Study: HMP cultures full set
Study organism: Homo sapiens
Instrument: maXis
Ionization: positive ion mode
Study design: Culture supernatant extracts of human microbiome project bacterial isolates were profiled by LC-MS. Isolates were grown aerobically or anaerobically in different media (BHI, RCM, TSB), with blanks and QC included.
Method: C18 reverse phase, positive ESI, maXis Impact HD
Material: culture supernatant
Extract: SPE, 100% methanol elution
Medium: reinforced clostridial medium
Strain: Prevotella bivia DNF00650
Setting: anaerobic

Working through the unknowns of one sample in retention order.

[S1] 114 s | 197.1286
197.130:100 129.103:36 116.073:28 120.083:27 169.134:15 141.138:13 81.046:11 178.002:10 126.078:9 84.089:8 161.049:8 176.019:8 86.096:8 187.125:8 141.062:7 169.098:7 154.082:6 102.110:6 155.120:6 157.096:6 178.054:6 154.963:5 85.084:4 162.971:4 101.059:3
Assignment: Precursor loses CO to 169.134. By mass alone: 169.134 C9H17N2O+, 141.138 C8H17N2+, 129.103 C6H13N2O+, 86.096 C5H12N+. Possible markers: 86.096 (leucine or isoleucine immonium).

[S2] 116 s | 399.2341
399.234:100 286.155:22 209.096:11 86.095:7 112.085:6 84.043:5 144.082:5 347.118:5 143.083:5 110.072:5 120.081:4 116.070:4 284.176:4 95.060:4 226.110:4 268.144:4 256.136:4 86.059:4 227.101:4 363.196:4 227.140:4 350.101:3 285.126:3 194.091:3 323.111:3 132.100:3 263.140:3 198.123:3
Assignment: Ion C17H31N6O5+, likely [M+H]+ of C17H30N6O5; structure open. A better scan would help confirm this. (p = 0.72).
Peaks: 399.234: C17H31N6O5+ (precursor); 286.155: C16H20N3O2+; 268.144: C16H18N3O+; 263.140: C14H19N2O3+; 227.140: C14H17N3+•; 227.101: C10H15N2O4+; 226.110: C14H14N2O+•; 198.123: C9H16N3O2+; 194.091: C9H12N3O2+; 120.081: C8H10N+; 116.070: C5H10NO2+; 110.072: C5H8N3+; 95.060: C5H7N2+; 84.043: C4H6NO+

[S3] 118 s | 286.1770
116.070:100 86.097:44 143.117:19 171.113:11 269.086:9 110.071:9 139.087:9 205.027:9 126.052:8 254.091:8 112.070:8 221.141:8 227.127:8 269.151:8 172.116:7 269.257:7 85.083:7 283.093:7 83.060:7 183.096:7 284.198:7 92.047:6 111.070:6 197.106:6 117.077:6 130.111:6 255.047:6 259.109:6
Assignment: Ion C13H24N3O4+, likely [M+H]+ of C13H23N3O4; structure open. (p = 0.88).
Peaks: 227.127: C12H19O4+ (CH5N3 lost); 197.106: C13H13N2+ (H11NO4 lost); 171.113: C8H15N2O2+; 143.117: C7H15N2O+; 139.087: C7H11N2O+; 116.070: C5H10NO2+; 110.071: C5H8N3+; 86.097: C5H12N+; 83.060: C4H7N2+
Chance of each structure for C13H23N3O4 [M+H]+: CC(C)CC(N)C(=O)NCC(=O)N1CCCC1C(=O)O: 0.19; Ile-Gly-Pro, CCC(C)C(N)C(=O)NCC(=O)N1CCCC1C(=O)O: 0.17; Gly-Leu-Pro, CC(C)CC(NC(=O)CN)C(=O)N1CCCC1C(=O)O: 0.09; Gly-Ile-Pro, CCC(C)C(NC(=O)CN)C(=O)N1CCCC1C(=O)O: 0.08; Val-Ala-Pro, CC(NC(=O)C(N)C(C)C)C(=O)N1CCCC1C(=O)O: 0.05; none of these: 0.42

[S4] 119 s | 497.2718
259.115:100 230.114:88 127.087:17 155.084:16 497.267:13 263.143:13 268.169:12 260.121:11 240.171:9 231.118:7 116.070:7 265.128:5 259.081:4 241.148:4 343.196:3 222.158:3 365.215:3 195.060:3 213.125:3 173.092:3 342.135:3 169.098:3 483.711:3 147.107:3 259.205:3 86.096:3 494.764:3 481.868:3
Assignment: Tentatively CCC(C)C(NC(=O)C1CCCN1C(=O)CN)C(=O)N1CCCC1C(=O)NC(CC(N)=O)C(=O)O or a related isomer (C22H36N6O7, [M+H]+). (p = 0.51).
Peaks: 497.267: C22H37N6O7+ (precursor); 268.169: C18H22NO+; 127.087: C6H11N2O+; 116.070: C5H10NO2+
Chance of each structure for C22H36N6O7 [M+H]+: CCC(C)C(NC(=O)C1CCCN1C(=O)CN)C(=O)N1CCCC1C(=O)NC(CC(N)=O)C(=O)O: 0.23; CCC(C)C(NC(=O)CNC(=O)C1CCCN1)C(=O)N1CCCC1C(=O)NC(CC(N)=O)C(=O)O (in silico): 0.04; CC(C)CC(NC(=O)C1CCCN1C(=O)CN)C(=O)N1CCCC1C(=O)NC(CC(N)=O)C(=O)O (in silico): 0.03; none of these: 0.70

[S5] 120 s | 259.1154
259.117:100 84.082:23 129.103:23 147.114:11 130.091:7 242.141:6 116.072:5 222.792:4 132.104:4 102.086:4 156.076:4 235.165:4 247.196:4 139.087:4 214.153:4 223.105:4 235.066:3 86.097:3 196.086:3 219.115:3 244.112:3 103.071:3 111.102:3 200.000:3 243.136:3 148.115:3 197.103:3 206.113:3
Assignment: By mass alone: 139.087 C7H11N2O+, 86.097 C5H12N+, 84.082 C5H10N+. Possible markers: 84.082 (lysine or pipecolate immonium).

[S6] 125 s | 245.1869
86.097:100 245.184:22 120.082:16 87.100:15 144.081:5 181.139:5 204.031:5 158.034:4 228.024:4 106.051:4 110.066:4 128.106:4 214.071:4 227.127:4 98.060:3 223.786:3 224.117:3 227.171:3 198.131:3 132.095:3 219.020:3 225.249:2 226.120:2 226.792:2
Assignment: Ion C12H25N2O3+, likely [M+H]+ of C12H24N2O3; structure open. A better scan would help confirm this. (p = 0.80).
Peaks: 245.184: C12H25N2O3+ (precursor); 86.097: C5H12N+
Chance of each structure for C12H24N2O3 [M+H]+: Leucylleucine, CC(C)CC(N)C(=O)NC(CC(C)C)C(=O)O: 0.06; H-Leu-Ile-OH, CCC(C)C(NC(=O)C(N)CC(C)C)C(=O)O: 0.05; none of these: 0.89

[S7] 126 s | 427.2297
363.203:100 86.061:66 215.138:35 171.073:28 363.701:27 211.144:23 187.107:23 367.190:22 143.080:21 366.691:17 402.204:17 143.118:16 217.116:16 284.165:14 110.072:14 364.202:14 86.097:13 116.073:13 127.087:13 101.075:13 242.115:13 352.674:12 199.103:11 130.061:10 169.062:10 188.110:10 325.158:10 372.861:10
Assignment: By mass alone: 86.097 C5H12N+, 86.061 C4H8NO+.

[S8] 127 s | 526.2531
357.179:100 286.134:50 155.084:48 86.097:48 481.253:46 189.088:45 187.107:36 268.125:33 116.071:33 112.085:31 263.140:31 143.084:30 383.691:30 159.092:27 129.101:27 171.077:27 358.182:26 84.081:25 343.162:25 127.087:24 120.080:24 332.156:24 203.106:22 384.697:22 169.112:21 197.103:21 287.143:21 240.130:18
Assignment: By mass alone: 127.087 C6H11N2O+, 116.071 C5H10NO2+, 86.097 C5H12N+, 84.081 C5H10N+. Possible markers: 86.097 (leucine or isoleucine immonium), 84.081 (lysine or pipecolate immonium).

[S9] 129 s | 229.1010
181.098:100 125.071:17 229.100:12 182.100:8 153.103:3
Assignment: Tentatively cyclo(methionylpropyl), CSCCC1NC(=O)C2CCCN2C1=O or a related isomer (C10H16N2O2S, [M+H]+). (p = 0.60).
Peaks: 229.100: C10H17N2O2S+ (precursor); 181.098: C9H13N2O2+ (CH4S lost); 125.071: C6H9N2O+
Chance of each structure for C10H16N2O2S [M+H]+: cyclo(methionylpropyl), CSCCC1NC(=O)C2CCCN2C1=O: 0.60; none of these: 0.40

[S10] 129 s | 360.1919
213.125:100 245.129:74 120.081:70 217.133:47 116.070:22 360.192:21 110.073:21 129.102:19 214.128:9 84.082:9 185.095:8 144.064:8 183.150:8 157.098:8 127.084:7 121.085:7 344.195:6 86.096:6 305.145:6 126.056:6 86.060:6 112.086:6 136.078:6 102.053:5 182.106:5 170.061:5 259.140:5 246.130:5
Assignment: Likely Phe-Pro-Pro, NC(Cc1ccccc1)C(=O)N1CCCC1C(=O)N1CCCC1C(=O)O or a close isomer (C19H25N3O4, [M+H]+). (p = 0.70).
Peaks: 360.192: C19H26N3O4+ (precursor); 245.129: C14H17N2O2+; 217.133: C13H17N2O+; 213.125: C13H15N3+•; 185.095: C13H13O+; 170.061: C11H8NO+; 144.064: C6H10NO3+; 129.102: C6H13N2O+; 120.081: C8H10N+; 116.070: C5H10NO2+; 112.086: C5H10N3+; 86.096: C5H12N+; 86.060: C4H8NO+
Chance of each structure for C19H25N3O4 [M+H]+: Phe-Pro-Pro, NC(Cc1ccccc1)C(=O)N1CCCC1C(=O)N1CCCC1C(=O)O: 0.70; none of these: 0.30

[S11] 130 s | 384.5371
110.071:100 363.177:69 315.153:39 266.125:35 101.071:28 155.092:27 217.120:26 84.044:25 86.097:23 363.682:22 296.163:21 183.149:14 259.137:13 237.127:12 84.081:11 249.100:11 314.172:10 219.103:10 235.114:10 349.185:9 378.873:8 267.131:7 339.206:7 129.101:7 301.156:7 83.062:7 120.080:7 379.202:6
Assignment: By mass alone: 101.071 C4H9N2O+, 86.097 C5H12N+, 84.081 C5H10N+, 84.044 C4H6NO+. Possible markers: 86.097 (leucine or isoleucine immonium), 84.044 (glutamate or glutamine fragment).

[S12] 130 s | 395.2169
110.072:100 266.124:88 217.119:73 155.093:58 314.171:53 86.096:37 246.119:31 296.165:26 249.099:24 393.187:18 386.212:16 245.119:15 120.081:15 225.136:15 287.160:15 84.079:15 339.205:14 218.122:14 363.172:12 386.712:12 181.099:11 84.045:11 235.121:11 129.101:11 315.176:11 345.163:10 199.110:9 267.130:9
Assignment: By mass alone: 120.081 C8H10N+, 86.096 C5H12N+, 84.045 C4H6NO+. Possible markers: 120.081 (phenylalanine immonium), 86.096 (leucine or isoleucine immonium).

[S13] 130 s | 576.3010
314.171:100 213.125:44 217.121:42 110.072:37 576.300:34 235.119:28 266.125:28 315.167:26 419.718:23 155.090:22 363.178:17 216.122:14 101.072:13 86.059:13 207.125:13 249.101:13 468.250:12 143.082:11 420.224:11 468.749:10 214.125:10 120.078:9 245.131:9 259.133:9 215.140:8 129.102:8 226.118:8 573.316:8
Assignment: Tentative composition C28H42N5O8+. A better scan would help confirm this. (p = 0.66).
Peaks: 576.300: C28H42N5O8+ (precursor); 468.250: C26H34N3O5+; 314.171: C14H24N3O5+; 266.125: C11H16N5O3+; 259.133: C16H19O3+; 249.101: C16H13N2O+; 245.131: C19H17+; 235.119: C11H15N4O2+; 226.118: C10H16N3O3+; 217.121: C14H17O2+; 213.125: C13H15N3+•; 143.082: C6H11N2O2+; 129.102: C6H13N2O+; 110.072: C5H8N3+; 101.072: C4H9N2O+; 86.059: C4H8NO+

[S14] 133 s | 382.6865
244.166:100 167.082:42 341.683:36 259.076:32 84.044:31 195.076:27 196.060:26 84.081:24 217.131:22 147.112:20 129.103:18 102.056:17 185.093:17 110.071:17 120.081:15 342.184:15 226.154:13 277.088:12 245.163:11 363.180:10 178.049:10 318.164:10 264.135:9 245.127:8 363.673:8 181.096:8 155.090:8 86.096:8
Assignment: By mass alone: 129.103 C6H13N2O+, 120.081 C8H10N+, 102.056 C4H8NO2+, 86.096 C5H12N+, 84.081 C5H10N+, 84.044 C4H6NO+. Possible markers: 120.081 (phenylalanine immonium), 84.081 (lysine or pipecolate immonium), 84.044 (glutamate or glutamine fragment).

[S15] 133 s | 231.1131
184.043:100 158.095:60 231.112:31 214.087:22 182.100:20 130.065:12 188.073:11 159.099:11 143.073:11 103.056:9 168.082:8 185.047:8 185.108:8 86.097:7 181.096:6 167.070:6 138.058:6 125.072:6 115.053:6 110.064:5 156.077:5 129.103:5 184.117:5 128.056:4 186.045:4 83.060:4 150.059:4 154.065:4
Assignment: Ion C13H15N2O2+, likely [M+H]+ of C13H14N2O2; structure open.

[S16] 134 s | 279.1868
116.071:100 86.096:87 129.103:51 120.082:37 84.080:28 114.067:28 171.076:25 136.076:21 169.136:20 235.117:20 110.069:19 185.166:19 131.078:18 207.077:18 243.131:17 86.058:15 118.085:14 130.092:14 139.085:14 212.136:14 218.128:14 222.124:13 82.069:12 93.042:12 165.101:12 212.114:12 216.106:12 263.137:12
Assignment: Tentative composition C19H23N2+. A better scan would help confirm this. Some main peaks are unassigned, so the spectrum may be mixed.

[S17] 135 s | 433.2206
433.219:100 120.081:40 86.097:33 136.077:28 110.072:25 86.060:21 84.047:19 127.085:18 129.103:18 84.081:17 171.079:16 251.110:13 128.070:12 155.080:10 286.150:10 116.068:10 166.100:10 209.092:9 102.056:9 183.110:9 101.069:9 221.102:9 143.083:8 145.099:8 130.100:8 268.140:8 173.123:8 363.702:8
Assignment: Ion C20H29N6O5+, likely [M+H]+ of C20H28N6O5; structure open. A better scan would help confirm this. (p = 0.85).
Peaks: 433.219: C20H29N6O5+ (precursor); 286.150: C11H20N5O4+; 268.140: C11H18N5O3+; 251.110: C6H15N6O5+; 221.102: C10H13N4O2+; 209.092: C10H13N2O3+; 183.110: C7H13N5O+•; 155.080: C7H11N2O2+; 129.103: C6H13N2O+; 128.070: C6H10NO2+; 120.081: C8H10N+; 86.097: C5H12N+; 86.060: C4H8NO+; 84.081: C5H10N+
Chance of each structure: N=C(N)NCCCC(NC(=O)C1CCC(=O)N1)C(=O)NC(Cc1ccccc1)C(=O)O as [M+H]+ (in silico): 0.11; Glu-Arg-Phe, NC(N)=NCCCC(NC(=O)C(N)CCC(=O)O)C(=O)NC(Cc1ccccc1)C(=O)O as [M+H-H2O]+: 0.03; none of these: 0.86

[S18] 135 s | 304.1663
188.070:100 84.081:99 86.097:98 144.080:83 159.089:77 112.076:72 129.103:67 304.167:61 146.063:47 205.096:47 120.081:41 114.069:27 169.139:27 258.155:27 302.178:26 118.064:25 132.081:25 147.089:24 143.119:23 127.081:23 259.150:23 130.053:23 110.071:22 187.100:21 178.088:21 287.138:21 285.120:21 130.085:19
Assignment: Tentatively Val-trp, CC(C)C(N)C(=O)NC(Cc1c[nH]c2ccccc12)C(=O)O or a related isomer (C16H21N3O3, [M+H]+). (p = 0.54).
Peaks: 304.167: C16H22N3O3+ (precursor); 287.138: C16H19N2O3+ (NH3 lost); 205.096: C11H13N2O2+ (C5H9NO lost); 188.070: C11H10NO2+; 144.080: C10H10N+; 143.119: C7H15N2O+; 132.081: C9H10N+; 130.085: C6H12NO2+; 130.053: C8H6N2+•; 129.103: C6H13N2O+; 120.081: C8H10N+; 118.064: C8H8N+; 112.076: C6H10NO+; 110.071: C5H8N3+; 86.097: C5H12N+; 84.081: C5H10N+
Chance of each structure for C16H21N3O3 [M+H]+: Val-trp, CC(C)C(N)C(=O)NC(Cc1c[nH]c2ccccc12)C(=O)O: 0.32; 2-(2-aminopentanoylamino)-3-(1H-indol-3-yl)propanoic acid, CCCC(N)C(=O)NC(Cc1c[nH]c2ccccc12)C(=O)O: 0.13; tryptophylvaline, CC(C)C(NC(=O)C(N)Cc1c[nH]c2ccccc12)C(=O)O: 0.05; NCCCCC(=O)NC(Cc1c[nH]c2ccccc12)C(=O)O (in silico): 0.04; none of these: 0.46

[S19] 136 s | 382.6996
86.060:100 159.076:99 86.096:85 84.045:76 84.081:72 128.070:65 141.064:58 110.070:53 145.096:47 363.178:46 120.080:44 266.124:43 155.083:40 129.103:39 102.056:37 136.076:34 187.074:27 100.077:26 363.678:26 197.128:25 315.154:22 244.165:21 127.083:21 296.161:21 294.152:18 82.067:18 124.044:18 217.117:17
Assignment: By mass alone: 136.076 C8H10NO+, 129.103 C6H13N2O+, 120.080 C8H10N+, 102.056 C4H8NO2+, 86.096 C5H12N+, 86.060 C4H8NO+, 84.081 C5H10N+, 84.045 C4H6NO+. Possible markers: 136.076 (tyrosine immonium), 120.080 (phenylalanine immonium), 86.096 (leucine or isoleucine immonium).
